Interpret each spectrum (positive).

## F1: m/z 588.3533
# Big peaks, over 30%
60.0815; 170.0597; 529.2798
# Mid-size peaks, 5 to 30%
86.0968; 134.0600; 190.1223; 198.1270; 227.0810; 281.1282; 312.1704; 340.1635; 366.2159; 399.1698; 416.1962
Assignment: Neutral losses: C3H9N to 529.2798. Fragments with one fitting formula: 86.0968 C5H12N+, 60.0815 C3H10N+. Retention time: 5.7 min.

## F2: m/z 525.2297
# Big peaks, over 30%
203.0523 [C6H12NaO6+]; 345.2396 [C20H34NaO3+ (loss of C4H4O8)]; 481.2402 [C23H38NaO9+ (loss of CO2)]; 525.2285 [precursor]
# Mid-size peaks, 5 to 30%
275.1972 [C16H28NaO2+]; 277.1765 [C15H26NaO3+]; 463.2271; 507.2196 [C24H36NaO10+ (loss of H2O)]
# Small peaks, up to 5%
193.0851 [C11H13O3+]; 347.2552 [C20H36NaO3+ (loss of C4H2O8)]; 349.1625 [C17H26NaO6+ (loss of C7H12O5)]; 421.2197 [C21H34NaO7+ (loss of C3H4O4)]; 439.2293 [C21H36NaO8+ (loss of C3H2O3)]; 507.2927
Assignment: Likely formula C24H38O11 ([M+Na]+, ion C24H38NaO11+). A better scan would help confirm this. Confidence 0.91. Retention time: 5.6 min.

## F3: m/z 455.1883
# Big peaks, over 30%
287.0367 [C9H12NaO9+ (loss of C11H20O)]; 411.1980 [C19H32NaO8+ (loss of CO2)]; 455.1881 [precursor]
# Mid-size peaks, 5 to 30%
109.1012 [C8H13+]; 121.1014 [C9H13+]; 123.1168 [C9H15+]; 135.1166 [C10H15+]; 243.0467 [C8H12NaO7+]; 369.1855; 437.3398
# Small peaks, up to 5%
95.0859 [C7H11+]; 189.1635 [C14H21+]; 203.1791 [C15H23+]; 247.1686 [C16H23O2+]
Assignment: Likely formula C20H32O10 ([M+Na]+, ion C20H32NaO10+). Confidence 0.89. Retention time: 5.7 min.

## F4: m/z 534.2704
# Big peaks, over 30%
120.0808 [C8H10N+]; 202.1224 [C13H16NO+]; 228.1375; 252.1334 [C12H18N3O3+]; 349.1904 [C22H25N2O2+ (loss of C7H11N3O3)]; 534.2705 [precursor]
# Mid-size peaks, 5 to 30%
141.0658 [C6H9N2O2+]; 146.0961 [C10H12N+]; 158.0926 [C6H12N3O2+]; 304.1675; 375.2056; 387.2031 [C20H27N4O4+ (loss of C9H9NO)]; 491.2293 [C27H31N4O5+ (loss of C2H5N)]; 506.2752 [C28H36N5O4+ (loss of CO)]
Assignment: Likely formula C29H35N5O5 ([M+H]+, ion C29H36N5O5+). Confidence 0.83. Retention time: 5.7 min.

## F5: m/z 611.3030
# Big peaks, over 30%
289.0522 [C9H14NaO9+]; 303.0492; 345.2384; 611.3033 [precursor]
# Mid-size peaks, 5 to 30%
85.0285 [C4H5O2+]; 135.1361; 311.7034; 335.6774; 355.0682; 356.0703 [C13H17NaO10+•]; 375.7071; 488.9578; 497.3134 [C27H45O8+ (loss of C2H3NaO4)]; 567.3151 [C28H48NaO10+ (loss of CO2)]
Assignment: Ion formula probably C29H48NaO12+. Confidence 0.77. Retention time: 5.8 min.

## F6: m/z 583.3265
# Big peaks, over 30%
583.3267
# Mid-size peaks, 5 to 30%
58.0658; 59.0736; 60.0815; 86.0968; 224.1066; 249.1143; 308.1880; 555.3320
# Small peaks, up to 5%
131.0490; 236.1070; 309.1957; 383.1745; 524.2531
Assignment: Neutral losses: CO to 555.3320, C3H9N to 524.2531. Fragments with one fitting formula: 86.0968 C5H12N+, 60.0815 C3H10N+, 58.0658 C3H8N+. Retention time: 5.5 min.

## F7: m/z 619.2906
# Big peaks, over 30%
148.1117 [C10H14N+]
# Mid-size peaks, 5 to 30%
120.0808 [C8H10N+]; 135.0678 [C8H9NO+•]; 192.1017 [C11H14NO2+]; 619.2928 [precursor]
# Small peaks, up to 5%
105.0699; 223.8825; 224.1074 [C15H14NO+]; 266.8802; 327.2897; 371.1734
Assignment: Likely formula C37H38N4O5 ([M+H]+, ion C37H39N4O5+). Likely class: Carboxylic acids and derivatives. Confidence 0.77. Retention time: 5.8 min.
Structure candidates for C37H38N4O5 [M+H]+, most likely first: C[N+](C)([O-])C(Cc1ccccc1)C(=O)NC1C(O)=NC(Cc2ccccc2)C(O)=NC=Cc2ccc(cc2)OC1c1ccccc1 (in silico), p=0.12; other, p=0.88

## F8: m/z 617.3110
# Big peaks, over 30%
617.3109 [precursor]
# Mid-size peaks, 5 to 30%
58.0657 [C3H8N+]; 59.0735; 60.0815 [C3H10N+]; 120.0807 [C8H10N+]; 131.0488 [C9H7O+]; 224.1069 [C15H14NO+]; 249.1136; 308.1863 [C17H26NO4+]; 589.3130
# Small peaks, up to 5%
152.1629; 174.9477; 259.2422 [C19H31+]; 309.1949 [C20H25N2O+]
Assignment: Ion formula probably C38H41N4O4+. Confidence 0.72. Retention time: 5.7 min.
Structure candidates for C38H41N4O4 [M]+, most likely first: C[N+](C)(C)C(Cc1ccccc1)C(=O)NC1C(O)=NC(Cc2ccccc2)C(O)=NC=Cc2ccc(cc2)OC1c1ccccc1 (in silico), p=0.10; other, p=0.90

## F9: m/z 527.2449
# Big peaks, over 30%
527.2453 [precursor]
# Mid-size peaks, 5 to 30%
483.2554 [C23H40NaO9+ (loss of CO2)]; 509.2368 [C24H38NaO10+ (loss of H2O)]
# Small peaks, up to 5%
92.8903; 223.8263; 279.1920 [C15H28NaO3+]; 319.1984; 441.2481; 465.2444 [C23H38NaO8+ (loss of CH2O3)]; 504.7711
Assignment: Likely formula C24H40O11 ([M+Na]+, ion C24H40NaO11+). Confidence 0.71. Retention time: 5.7 min.

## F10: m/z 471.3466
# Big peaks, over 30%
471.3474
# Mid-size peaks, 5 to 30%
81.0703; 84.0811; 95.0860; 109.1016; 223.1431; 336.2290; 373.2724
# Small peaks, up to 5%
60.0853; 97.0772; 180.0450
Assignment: Fragments with one fitting formula: 109.1016 C8H13+, 95.0860 C7H11+, 84.0811 C5H10N+, 81.0703 C6H9+. Retention time: 5.9 min.

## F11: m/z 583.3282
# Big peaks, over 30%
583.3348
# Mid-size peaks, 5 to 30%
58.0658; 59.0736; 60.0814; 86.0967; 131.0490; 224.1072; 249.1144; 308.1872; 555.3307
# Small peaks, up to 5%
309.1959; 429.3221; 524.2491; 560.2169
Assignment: Fragments with one fitting formula: 86.0967 C5H12N+, 60.0814 C3H10N+, 58.0658 C3H8N+. Retention time: 5.6 min.

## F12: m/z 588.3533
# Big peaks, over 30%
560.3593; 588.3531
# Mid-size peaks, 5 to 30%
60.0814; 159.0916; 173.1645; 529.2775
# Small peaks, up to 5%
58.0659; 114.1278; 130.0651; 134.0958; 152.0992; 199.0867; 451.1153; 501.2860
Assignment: Neutral losses: CO to 560.3593. Fragments with one fitting formula: 159.0916 C10H11N2+, 134.0958 C9H12N+, 130.0651 C9H8N+, 114.1278 C7H16N+, 60.0814 C3H10N+, 58.0659 C3H8N+. Retention time: 5.6 min.

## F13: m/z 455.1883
# Big peaks, over 30%
287.0367 [C9H12NaO9+ (loss of C11H20O)]; 411.1981 [C19H32NaO8+ (loss of CO2)]; 455.1881 [precursor]
# Mid-size peaks, 5 to 30%
243.0470 [C8H12NaO7+]; 369.1878 [C17H30NaO7+ (loss of C3H2O3)]
# Small peaks, up to 5%
109.1012; 123.1169; 135.1165; 201.0370 [C6H10NaO6+]; 207.1350 [C11H20NaO2+]; 227.0526; 335.6667; 393.1889; 437.3431
Assignment: Likely formula C20H32O10 ([M+Na]+, ion C20H32NaO10+). Confidence 0.83. Retention time: 5.7 min.

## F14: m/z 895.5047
# Big peaks, over 30%
71.0497 [C4H7O+]; 85.0288 [C4H5O2+]; 129.0544 [C6H9O3+]
# Mid-size peaks, 5 to 30%
83.0497 [C5H7O+]; 97.0286 [C5H5O2+]; 109.1013 [C8H13+]; 111.0441 [C6H7O2+]; 115.0389 [C5H7O3+]; 123.1174 [C9H15+]; 145.0491 [C6H9O4+]; 147.0651 [C6H11O4+]; 187.1481 [C14H19+]; 437.3383; 455.3511 [C30H47O3+]
Assignment: Ion formula probably C47H75O16+. Confidence 0.82. Retention time: 5.9 min.

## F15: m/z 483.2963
# Big peaks, over 30%
483.2954 [precursor]
# Mid-size peaks, 5 to 30%
70.0657 [C4H8N+]; 86.0968 [C5H12N+]; 96.0811 [C6H10N+]; 124.0758 [C7H10NO+]; 141.1019 [C7H13N2O+]; 202.1222 [C13H16NO+]; 228.1379 [C15H18NO+]; 235.1431 [C13H19N2O2+]; 315.2057 [C19H27N2O2+ (loss of C8H12N2O2)]; 348.2273 [C19H30N3O3+ (loss of C8H9NO)]; 358.2485 [C21H32N3O2+ (loss of C6H7NO2)]; 370.2124 [C21H28N3O3+ (loss of C6H11NO)]; 455.3017 [C26H39N4O3+ (loss of CO)]
Assignment: Likely formula C27H38N4O4 ([M+H]+, ion C27H39N4O4+). Confidence 0.83. Retention time: 5.9 min.

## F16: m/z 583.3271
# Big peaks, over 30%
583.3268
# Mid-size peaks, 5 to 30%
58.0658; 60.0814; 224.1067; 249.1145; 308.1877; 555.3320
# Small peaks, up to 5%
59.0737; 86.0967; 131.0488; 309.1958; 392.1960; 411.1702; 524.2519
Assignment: Neutral losses: CO to 555.3320. Fragments with one fitting formula: 86.0967 C5H12N+, 60.0814 C3H10N+, 58.0658 C3H8N+. Retention time: 5.6 min.

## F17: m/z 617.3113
# Big peaks, over 30%
617.3108 [precursor]
# Mid-size peaks, 5 to 30%
58.0658 [C3H8N+]; 59.0736; 60.0814 [C3H10N+]; 120.0810 [C8H10N+]; 224.1068 [C15H14NO+]; 249.1141 [C15H13N4+]; 308.1879 [C20H24N2O+•]; 309.1948 [C20H25N2O+]; 558.2383 [C35H32N3O4+ (loss of C3H9N)]; 589.3176 [C37H41N4O3+ (loss of CO)]
# Small peaks, up to 5%
131.0490 [C9H7O+]; 159.1027 [C8H15O3+]; 411.1729
Assignment: Likely formula C38H41N4O4 ([M]+, ion C38H41N4O4+). Confidence 0.71. Retention time: 5.7 min.
Structure candidates for C38H41N4O4 [M]+, most likely first: C[N+](C)(C)C(Cc1ccccc1)C(=O)NC1C(O)=NC(Cc2ccccc2)C(O)=NC=Cc2ccc(cc2)OC1c1ccccc1 (in silico), p=0.10; other, p=0.90

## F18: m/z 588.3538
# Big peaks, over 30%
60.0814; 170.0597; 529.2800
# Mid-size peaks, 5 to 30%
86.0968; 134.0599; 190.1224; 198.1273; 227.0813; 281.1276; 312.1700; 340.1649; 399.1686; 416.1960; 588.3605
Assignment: Neutral losses: C3H9N to 529.2800. Fragments with one fitting formula: 86.0968 C5H12N+, 60.0814 C3H10N+. Retention time: 5.7 min.

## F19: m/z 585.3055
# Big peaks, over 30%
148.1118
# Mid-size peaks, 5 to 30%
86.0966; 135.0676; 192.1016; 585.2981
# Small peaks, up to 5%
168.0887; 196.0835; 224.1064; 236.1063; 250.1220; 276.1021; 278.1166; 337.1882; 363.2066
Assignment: Ion formula probably C30H49O9S+. A better scan would help confirm this. Much of the strong signal is not assigned to this ion. Retention time: 5.6 min.

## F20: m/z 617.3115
# Big peaks, over 30%
617.3113 [precursor]
# Mid-size peaks, 5 to 30%
58.0659 [C3H8N+]; 59.0738; 60.0814 [C3H10N+]; 120.0808 [C8H10N+]; 131.0489 [C9H7O+]; 224.1064 [C15H14NO+]; 249.1134; 308.1864 [C17H26NO4+]; 395.1779; 437.0392; 455.0473; 479.0477; 589.3137
Assignment: Ion formula probably C38H41N4O4+. Confidence 0.72. Retention time: 5.7 min.
Structure candidates for C38H41N4O4 [M]+, most likely first: C[N+](C)(C)C(Cc1ccccc1)C(=O)NC1C(O)=NC(Cc2ccccc2)C(O)=NC=Cc2ccc(cc2)OC1c1ccccc1 (in silico), p=0.10; other, p=0.90

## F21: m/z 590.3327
# Big peaks, over 30%
114.1278 [C7H16N+]
# Mid-size peaks, 5 to 30%
130.0650 [C9H8N+]; 158.1173 [C8H16NO2+]; 159.0915 [C10H11N2+]; 334.1544 [C20H20N3O2+]; 487.2326 [C28H31N4O4+ (loss of C5H13NO)]; 590.3327 [precursor]
# Small peaks, up to 5%
58.0658; 72.0814; 135.0679; 170.0598; 322.1527; 401.2285; 529.2808 [C31H37N4O4+ (loss of C2H7NO)]
Assignment: Ion formula probably C33H44N5O5+. Likely class: Carboxylic acids and derivatives. Confidence 0.70. Retention time: 5.6 min.

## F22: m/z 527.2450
# Big peaks, over 30%
483.2554 [C23H40NaO9+ (loss of CO2)]; 527.2472 [precursor]
# Mid-size peaks, 5 to 30%
82.9101; 196.1644; 233.1539 [C15H21O2+]; 279.1935 [C15H28NaO3+]; 441.2424; 465.2455 [C23H38NaO8+ (loss of CH2O3)]; 509.2374 [C24H38NaO10+ (loss of H2O)]
# Small peaks, up to 5%
96.1023; 137.1241; 226.0212; 257.1347; 363.8602
Assignment: Likely formula C24H40O11 ([M+Na]+, ion C24H40NaO11+). Confidence 0.79. Retention time: 5.5 min.

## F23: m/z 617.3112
# Big peaks, over 30%
60.0815 [C3H10N+]; 617.3110 [precursor]
# Mid-size peaks, 5 to 30%
58.0658 [C3H8N+]; 59.0736; 120.0808 [C8H10N+]; 131.0490 [C9H7O+]; 224.1064 [C15H14NO+]; 249.1142 [C15H13N4+]; 308.1873 [C17H26NO4+]; 309.1957 [C20H25N2O+]; 558.2376 [C35H32N3O4+ (loss of C3H9N)]; 589.3157 [C37H41N4O3+ (loss of CO)]
# Small peaks, up to 5%
146.0598 [C9H8NO+]; 411.1686 [C26H23N2O3+]
Assignment: Likely formula C38H41N4O4 ([M]+, ion C38H41N4O4+). Confidence 0.72. Retention time: 5.7 min.
Structure candidates for C38H41N4O4 [M]+, most likely first: C[N+](C)(C)C(Cc1ccccc1)C(=O)NC1C(O)=NC(Cc2ccccc2)C(O)=NC=Cc2ccc(cc2)OC1c1ccccc1 (in silico), p=0.10; other, p=0.90

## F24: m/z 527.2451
# Big peaks, over 30%
527.2447 [precursor]
# Mid-size peaks, 5 to 30%
279.1918; 423.2359 [C21H36NaO7+ (loss of C3H4O4)]; 483.2560 [C23H40NaO9+ (loss of CO2)]; 509.2336 [C24H38NaO10+ (loss of H2O)]
# Small peaks, up to 5%
288.9709; 374.9944; 441.2439; 457.9355; 465.2444 [C23H38NaO8+ (loss of CH2O3)]
Assignment: Likely formula C24H40O11 ([M+Na]+, ion C24H40NaO11+). Confidence 0.72. Retention time: 5.6 min.

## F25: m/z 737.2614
# Big peaks, over 30%
431.0786 [C15H20NaO13+]; 433.0948 [C15H22NaO13+]; 599.1204 [C23H28NaO17+ (loss of C10H18)]; 601.1361 [C23H30NaO17+ (loss of C10H16)]; 737.2612 [precursor]
# Mid-size peaks, 5 to 30%
118.0863; 541.1094
# Small peaks, up to 5%
75.0372
Assignment: Ion formula probably C33H46NaO17+. A better scan would help confirm this. Confidence 0.75. Retention time: 5.8 min.

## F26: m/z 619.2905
# Big peaks, over 30%
148.1118 [C10H14N+]
# Mid-size peaks, 5 to 30%
120.0809 [C8H10N+]; 135.0675 [C6H7N4+]; 192.1016 [C11H14NO2+]; 619.2927 [precursor]
# Small peaks, up to 5%
131.0491; 202.0738; 224.1061; 250.1213; 283.1453; 371.1729; 397.1930; 424.5047; 577.5437
Assignment: Ion formula probably C37H39N4O5+. Likely class: Carboxylic acids and derivatives. Confidence 0.78. Retention time: 5.8 min.

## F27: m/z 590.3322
# Big peaks, over 30%
114.1278 [C7H16N+]
# Mid-size peaks, 5 to 30%
130.0649 [C9H8N+]; 158.1173 [C8H16NO2+]; 159.0914 [C10H11N2+]; 487.2333 [C28H31N4O4+ (loss of C5H13NO)]; 590.3327 [precursor]
# Small peaks, up to 5%
72.0813; 135.0678; 170.0602; 322.1533; 334.1549 [C20H20N3O2+]; 401.2299; 529.2759; 530.2886
Assignment: Ion formula probably C33H44N5O5+. Likely class: Carboxylic acids and derivatives. Confidence 0.70. Retention time: 5.6 min.

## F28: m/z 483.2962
# Big peaks, over 30%
202.1223 [C13H16NO+]; 483.2957 [precursor]
# Mid-size peaks, 5 to 30%
70.0657 [C4H8N+]; 86.0968 [C5H12N+]; 96.0810 [C6H10N+]; 124.0756 [C7H10NO+]; 141.1021 [C7H13N2O+]; 228.1385 [C15H18NO+]; 235.1439 [C13H19N2O2+]; 315.2061 [C19H27N2O2+ (loss of C8H12N2O2)]; 341.2210 [C21H29N2O2+ (loss of C6H10N2O2)]; 348.2270 [C19H30N3O3+ (loss of C8H9NO)]; 370.2119 [C21H28N3O3+ (loss of C6H11NO)]; 455.3013 [C26H39N4O3+ (loss of CO)]
Assignment: Likely formula C27H38N4O4 ([M+H]+, ion C27H39N4O4+). Confidence 0.83. Retention time: 5.9 min.

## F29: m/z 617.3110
# Big peaks, over 30%
60.0814 [C3H10N+]; 617.3106 [precursor]
# Mid-size peaks, 5 to 30%
58.0658 [C3H8N+]; 59.0736; 120.0807 [C8H10N+]; 131.0490 [C9H7O+]; 224.1064 [C15H14NO+]; 249.1143 [C15H13N4+]; 308.1875 [C17H26NO4+]; 309.1954 [C20H25N2O+]; 558.2377 [C35H32N3O4+ (loss of C3H9N)]; 589.3161 [C37H41N4O3+ (loss of CO)]
# Small peaks, up to 5%
146.0597 [C9H8NO+]; 383.1744 [C25H23N2O2+]
Assignment: Likely formula C38H41N4O4 ([M]+, ion C38H41N4O4+). Confidence 0.72. Retention time: 5.6 min.
Structure candidates for C38H41N4O4 [M]+, most likely first: C[N+](C)(C)C(Cc1ccccc1)C(=O)NC1C(O)=NC(Cc2ccccc2)C(O)=NC=Cc2ccc(cc2)OC1c1ccccc1 (in silico), p=0.10; other, p=0.90

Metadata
Source: Ceanothus americanus
Mass spectrometer: Orbitrap Fusion
Setting: botanical garden, adult live plants
Material: stem
Project: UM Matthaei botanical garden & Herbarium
Tags: Plant peptides
